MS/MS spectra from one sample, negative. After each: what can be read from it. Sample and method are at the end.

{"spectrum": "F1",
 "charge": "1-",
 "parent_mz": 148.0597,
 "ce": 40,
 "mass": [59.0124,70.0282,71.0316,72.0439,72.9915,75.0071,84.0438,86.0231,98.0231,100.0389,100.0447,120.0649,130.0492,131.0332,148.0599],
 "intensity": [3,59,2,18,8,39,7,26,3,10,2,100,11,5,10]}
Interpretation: Neutral losses: H2O to 130.0492, CO to 120.0649. Retention time: 279 s.

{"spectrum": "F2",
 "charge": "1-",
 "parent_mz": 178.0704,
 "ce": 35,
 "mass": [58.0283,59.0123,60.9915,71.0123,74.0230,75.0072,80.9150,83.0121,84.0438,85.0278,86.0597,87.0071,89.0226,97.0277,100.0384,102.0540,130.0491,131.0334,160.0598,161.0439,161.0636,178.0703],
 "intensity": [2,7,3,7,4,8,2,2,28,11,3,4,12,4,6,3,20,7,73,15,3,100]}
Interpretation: Neutral losses: NH3 to 161.0439, H2O to 160.0598. Retention time: 396 s.

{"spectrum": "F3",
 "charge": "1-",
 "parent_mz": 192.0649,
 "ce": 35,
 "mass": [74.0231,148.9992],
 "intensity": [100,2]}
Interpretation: Composition C10H10NO3-; not identified further. This scan alone may not settle the call. Some main peaks are unassigned, so the spectrum may be mixed. Retention time: 159 s.

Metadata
Sample origin: Mus musculus
Mass spectrometer: Thermo Q Exactive Orbitrap
Preparation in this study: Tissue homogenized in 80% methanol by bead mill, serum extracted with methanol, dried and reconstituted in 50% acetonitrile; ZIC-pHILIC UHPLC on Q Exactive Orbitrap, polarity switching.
This injection: treatment: 13C-glucose infusion of dam for 3 hours; material: maternal serum; health: diabetic pregnancy (hyperglycemic); time: embryonic day 12; genotype: Akita diabetic dam
Study: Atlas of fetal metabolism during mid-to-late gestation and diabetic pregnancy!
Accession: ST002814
